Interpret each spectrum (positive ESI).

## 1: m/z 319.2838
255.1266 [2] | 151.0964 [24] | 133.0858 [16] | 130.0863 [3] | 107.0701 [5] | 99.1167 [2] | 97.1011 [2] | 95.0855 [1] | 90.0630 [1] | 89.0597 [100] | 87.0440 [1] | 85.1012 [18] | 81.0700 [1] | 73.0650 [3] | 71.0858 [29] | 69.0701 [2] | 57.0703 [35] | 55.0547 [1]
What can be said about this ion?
Likely formula C18H38O4 ([M+H]+, ion C18H39O4+). Class: Organooxygen compounds. Confidence 0.99. Eluted at 389 s.
Peak assignments: 57.0703: C4H9+ | 71.0858: C5H11+ | 85.1012: C6H13+ | 107.0701: C4H11O3+ | 151.0964: C6H15O4+
Ranked candidates for C18H38O4 [M+H]+: Triethylene Glycol Monododecyl Ether, CCCCCCCCCCCCOCCOCCOCCO 30% | other 70%

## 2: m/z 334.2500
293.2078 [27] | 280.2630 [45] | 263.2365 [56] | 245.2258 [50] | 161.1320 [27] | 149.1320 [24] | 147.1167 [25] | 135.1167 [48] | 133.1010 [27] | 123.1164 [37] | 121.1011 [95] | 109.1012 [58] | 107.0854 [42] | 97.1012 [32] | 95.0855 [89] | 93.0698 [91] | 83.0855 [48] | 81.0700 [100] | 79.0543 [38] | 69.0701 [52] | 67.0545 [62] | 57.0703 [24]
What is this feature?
By mass alone: 161.1320 C12H17+, 149.1320 C11H17+, 147.1167 C11H15+, 135.1167 C10H15+, 133.1010 C10H13+, 123.1164 C9H15+, 121.1011 C9H13+, 109.1012 C8H13+, 107.0854 C8H11+, 97.1012 C7H13+, 95.0855 C7H11+, 93.0698 C7H9+, 83.0855 C6H11+, 81.0700 C6H9+, 79.0543 C6H7+, 69.0701 C5H9+, 67.0545 C5H7+, 57.0703 C4H9+. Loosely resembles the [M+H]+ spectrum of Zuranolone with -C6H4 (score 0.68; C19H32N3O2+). Eluted at 390 s.

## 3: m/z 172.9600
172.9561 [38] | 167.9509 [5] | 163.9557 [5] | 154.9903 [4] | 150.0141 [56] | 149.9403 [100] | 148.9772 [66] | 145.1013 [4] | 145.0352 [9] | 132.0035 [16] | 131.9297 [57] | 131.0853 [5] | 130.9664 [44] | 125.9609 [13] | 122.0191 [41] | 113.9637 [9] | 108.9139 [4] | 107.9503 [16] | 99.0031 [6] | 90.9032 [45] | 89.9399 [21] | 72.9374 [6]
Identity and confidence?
Likely inorganic or metal-containing ion. Confidence 0.80. Eluted at 391 s.

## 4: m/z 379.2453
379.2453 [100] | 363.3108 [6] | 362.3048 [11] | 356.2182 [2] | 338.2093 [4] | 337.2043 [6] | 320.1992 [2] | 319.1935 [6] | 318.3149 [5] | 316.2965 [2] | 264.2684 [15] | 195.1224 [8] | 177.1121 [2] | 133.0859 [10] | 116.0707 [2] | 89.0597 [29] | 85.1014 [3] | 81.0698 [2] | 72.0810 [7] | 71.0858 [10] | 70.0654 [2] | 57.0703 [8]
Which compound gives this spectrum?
Best ion formula, uncertain: C20H36NaO5+. This ion alone may not settle the call. Confidence 0.64. Eluted at 392 s.
Peak assignments: 57.0703: C4H9+ | 71.0858: C5H11+ | 81.0698: C6H9+ | 85.1014: C6H13+ | 195.1224: C8H19O5+ | 379.2453: precursor

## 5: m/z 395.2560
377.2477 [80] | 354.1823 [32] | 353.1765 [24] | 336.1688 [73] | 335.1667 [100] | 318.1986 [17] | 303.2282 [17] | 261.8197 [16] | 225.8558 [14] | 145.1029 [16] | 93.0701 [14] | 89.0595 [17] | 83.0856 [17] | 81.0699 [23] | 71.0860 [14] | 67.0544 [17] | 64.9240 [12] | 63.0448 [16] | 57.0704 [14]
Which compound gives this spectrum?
Best ion formula, uncertain: C21H40KO4+. This ion alone may not settle the call. Eluted at 392 s.

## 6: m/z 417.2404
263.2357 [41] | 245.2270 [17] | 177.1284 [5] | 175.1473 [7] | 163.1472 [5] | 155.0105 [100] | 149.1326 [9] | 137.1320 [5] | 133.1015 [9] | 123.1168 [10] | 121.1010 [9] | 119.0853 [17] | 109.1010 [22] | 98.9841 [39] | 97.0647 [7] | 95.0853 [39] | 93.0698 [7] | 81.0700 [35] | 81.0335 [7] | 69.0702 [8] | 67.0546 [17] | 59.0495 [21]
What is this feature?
Best ion formula, uncertain: C21H38O6P+. Confidence 0.64. Eluted at 392 s.
Peak assignments: 59.0495: C3H7O+ | 67.0546: C5H7+ | 69.0702: C5H9+ | 81.0335: C5H5O+ | 81.0700: C6H9+ | 93.0698: C7H9+ | 95.0853: C7H11+ | 97.0647: C6H9O+ | 98.9841: H4O4P+ | 109.1010: C8H13+ | 119.0853: C9H11+ | 121.1010: C9H13+ | 123.1168: C9H15+ | 133.1015: C10H13+ | 137.1320: C10H17+ | 149.1326: C11H17+ | 155.0105: C3H8O5P+ | 163.1472: C12H19+ | 175.1473: C13H19+ | 245.2270: C18H29+
Ranked candidates for C21H37O6P [M+H]+: CPA(18:2(9Z,12Z)/0:0), CCCCCC=CCC=CCCCCCCCC(=O)OCC1COP(=O)(O)O1 43% | other 57%

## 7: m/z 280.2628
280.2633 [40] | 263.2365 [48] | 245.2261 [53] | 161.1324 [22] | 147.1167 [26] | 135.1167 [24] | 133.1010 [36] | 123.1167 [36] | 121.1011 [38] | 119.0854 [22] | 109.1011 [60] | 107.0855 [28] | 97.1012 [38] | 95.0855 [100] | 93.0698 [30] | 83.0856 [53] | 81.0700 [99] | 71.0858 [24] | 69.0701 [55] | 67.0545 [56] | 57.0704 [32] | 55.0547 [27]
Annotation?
Ion formula C18H34NO+; adduct and structure open. Class: Fatty Acyls. Confidence 1.00. Eluted at 393 s.
Peak assignments: 55.0547: C4H7+ | 57.0704: C4H9+ | 67.0545: C5H7+ | 69.0701: C5H9+ | 71.0858: C5H11+ | 81.0700: C6H9+ | 83.0856: C6H11+ | 93.0698: C7H9+ | 95.0855: C7H11+ | 97.1012: C7H13+ | 107.0855: C8H11+ | 109.1011: C8H13+ | 119.0854: C9H11+ | 121.1011: C9H13+ | 123.1167: C9H15+ | 133.1010: C10H13+ | 135.1167: C10H15+ | 147.1167: C11H15+ | 245.2261: C18H29+ | 263.2365: C18H31O+ | 280.2633: precursor

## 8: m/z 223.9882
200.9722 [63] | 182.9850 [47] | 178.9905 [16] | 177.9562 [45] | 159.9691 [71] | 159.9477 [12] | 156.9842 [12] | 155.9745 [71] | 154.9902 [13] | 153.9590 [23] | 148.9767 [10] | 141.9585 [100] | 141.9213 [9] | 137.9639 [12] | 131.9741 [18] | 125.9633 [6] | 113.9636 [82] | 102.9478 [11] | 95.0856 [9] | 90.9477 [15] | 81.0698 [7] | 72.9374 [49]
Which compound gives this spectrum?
Likely inorganic or metal-containing ion. Confidence 0.80. Eluted at 393 s.

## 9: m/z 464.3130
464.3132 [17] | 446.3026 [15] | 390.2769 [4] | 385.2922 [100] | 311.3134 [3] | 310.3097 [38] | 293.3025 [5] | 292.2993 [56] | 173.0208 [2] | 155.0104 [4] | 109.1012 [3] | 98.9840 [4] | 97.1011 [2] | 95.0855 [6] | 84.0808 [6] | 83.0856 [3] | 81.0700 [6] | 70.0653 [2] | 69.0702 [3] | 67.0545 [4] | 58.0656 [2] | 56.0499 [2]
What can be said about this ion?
Ion formula C23H47NO6P+; adduct and structure open. Class: Glycerophospholipids. Confidence 1.00. Eluted at 393 s.
Peak assignments: 67.0545: C5H7+ | 81.0700: C6H9+ | 84.0808: C5H10N+ | 95.0855: C7H11+ | 292.2993: C20H38N+ | 310.3097: C20H40NO+ | 390.2769: C20H41NO4P+ | 446.3026: C23H45NO5P+ | 464.3132: precursor

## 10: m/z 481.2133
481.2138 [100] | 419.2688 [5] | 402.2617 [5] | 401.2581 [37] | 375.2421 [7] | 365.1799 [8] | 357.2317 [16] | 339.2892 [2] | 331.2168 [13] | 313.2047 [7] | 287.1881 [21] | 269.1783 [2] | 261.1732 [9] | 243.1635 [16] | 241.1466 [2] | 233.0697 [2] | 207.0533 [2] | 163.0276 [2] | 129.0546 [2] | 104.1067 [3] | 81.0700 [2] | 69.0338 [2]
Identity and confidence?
Neutral losses: SO3 to 401.2581. By mass alone: 104.1067 C5H14NO+, 81.0700 C6H9+, 69.0338 C4H5O+. Eluted at 394 s.

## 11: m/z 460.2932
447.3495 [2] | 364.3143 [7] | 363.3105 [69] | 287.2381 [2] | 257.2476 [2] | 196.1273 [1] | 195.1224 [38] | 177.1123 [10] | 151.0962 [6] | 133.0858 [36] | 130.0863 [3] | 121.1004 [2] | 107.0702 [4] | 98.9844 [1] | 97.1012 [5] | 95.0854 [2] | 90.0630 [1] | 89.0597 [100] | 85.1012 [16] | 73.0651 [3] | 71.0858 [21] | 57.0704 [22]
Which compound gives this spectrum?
Tentatively CCCCCCCCCCCCOCCOCCOCCOCCOS(=O)(=O)O or a related isomer (C20H42O8S, [M+NH4]+). Class: Organic sulfuric acids and derivatives. Confidence 0.56. Eluted at 394 s.
Peak assignments: 57.0704: C4H9+ | 71.0858: C5H11+ | 85.1012: C6H13+ | 89.0597: C4H9O2+ | 97.1012: C7H13+ | 107.0702: C4H11O3+ | 133.0858: C6H13O3+ | 151.0962: C6H15O4+ | 177.1123: C8H17O4+ | 195.1224: C8H19O5+ | 363.3105: C20H43O5+
Ranked candidates for C20H42O8S [M+NH4]+: CCCCCCCCCCCCOCCOCCOCCOCCOS(=O)(=O)O 56% | other 44%

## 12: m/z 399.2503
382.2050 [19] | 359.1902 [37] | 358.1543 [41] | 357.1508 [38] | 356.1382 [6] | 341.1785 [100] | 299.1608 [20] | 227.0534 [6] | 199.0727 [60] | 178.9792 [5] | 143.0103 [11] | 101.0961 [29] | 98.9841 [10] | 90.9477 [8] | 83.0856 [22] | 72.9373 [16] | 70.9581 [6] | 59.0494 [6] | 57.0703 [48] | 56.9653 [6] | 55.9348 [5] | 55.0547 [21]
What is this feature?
Tentatively Tri(butoxyethyl)phosphate, CCCCOCCOP(=O)(OCCOCCCC)OCCOCCCC (C18H39O7P, [M+H]+). Much of the strong signal is not assigned to this ion. Eluted at 397 s.

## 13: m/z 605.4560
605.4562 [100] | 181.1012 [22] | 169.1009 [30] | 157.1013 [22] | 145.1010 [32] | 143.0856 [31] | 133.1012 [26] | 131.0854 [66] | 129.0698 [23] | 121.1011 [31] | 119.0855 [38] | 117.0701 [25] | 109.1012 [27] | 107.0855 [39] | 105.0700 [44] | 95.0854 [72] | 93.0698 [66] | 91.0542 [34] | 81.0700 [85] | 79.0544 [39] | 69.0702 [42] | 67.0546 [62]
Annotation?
Best ion formula, uncertain: C40H61O4+. Eluted at 398 s.
Peak assignments: 67.0546: C5H7+ | 69.0702: C5H9+ | 79.0544: C6H7+ | 81.0700: C6H9+ | 91.0542: C7H7+ | 93.0698: C7H9+ | 95.0854: C7H11+ | 105.0700: C8H9+ | 107.0855: C8H11+ | 109.1012: C8H13+ | 117.0701: C9H9+ | 119.0855: C9H11+ | 121.1011: C9H13+ | 129.0698: C10H9+ | 131.0854: C10H11+ | 133.1012: C10H13+ | 143.0856: C11H11+ | 145.1010: C11H13+ | 157.1013: C12H13+ | 169.1009: C13H13+ | 181.1012: C14H13+ | 605.4562: precursor

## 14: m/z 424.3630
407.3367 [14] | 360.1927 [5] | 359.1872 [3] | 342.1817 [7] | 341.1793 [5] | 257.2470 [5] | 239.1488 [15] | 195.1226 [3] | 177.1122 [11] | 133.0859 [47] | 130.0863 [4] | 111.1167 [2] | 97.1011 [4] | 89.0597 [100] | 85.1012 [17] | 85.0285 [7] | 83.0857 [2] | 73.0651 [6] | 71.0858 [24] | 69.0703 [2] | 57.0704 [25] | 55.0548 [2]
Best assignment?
Tentatively Laureth-5, CCCCCCCCCCCCOCCOCCOCCOCCOCCO or a related isomer (C22H46O6, [M+NH4]+). Class: Organooxygen compounds. Confidence 0.68. Eluted at 398 s.
Peak assignments: 57.0704: C4H9+ | 71.0858: C5H11+ | 73.0651: C4H9O+ | 85.0285: C4H5O2+ | 85.1012: C6H13+ | 239.1488: C10H23O6+ | 407.3367: C22H47O6+
Ranked candidates for C22H46O6 [M+NH4]+: Laureth-5, CCCCCCCCCCCCOCCOCCOCCOCCOCCO 68% | CCCCCC(C)CCCCCOCCOCCOCCOCCOCCO 7% | CCCCCCCCC(C)CCOCCOCCOCCOCCOCCO 6% | CCCCCCC(C)CCCCOCCOCCOCCOCCOCCO 3% | other 16%

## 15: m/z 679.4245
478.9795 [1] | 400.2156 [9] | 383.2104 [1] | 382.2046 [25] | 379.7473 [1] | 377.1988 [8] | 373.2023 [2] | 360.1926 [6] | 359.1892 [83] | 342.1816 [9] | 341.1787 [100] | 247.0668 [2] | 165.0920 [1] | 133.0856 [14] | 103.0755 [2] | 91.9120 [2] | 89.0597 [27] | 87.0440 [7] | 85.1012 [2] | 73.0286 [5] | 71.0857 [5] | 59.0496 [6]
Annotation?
By mass alone: 133.0856 C6H13O3+, 89.0597 C4H9O2+, 87.0440 C4H7O2+, 71.0857 C5H11+, 59.0496 C3H7O+. Eluted at 398 s.

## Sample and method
Organism or sample type: Mus musculus
MS platform: Q Exactive
This injection: treatment: control (no sleep deprivation); method: C18 reverse phase, positive mode, Q Exactive; strain: C57BL/6N; material: serum; extract: methanol-water (4:1); health: healthy
Dataset: ONR Primary - plasma
Keywords: sleep, GNPS, plasma, metabolomics
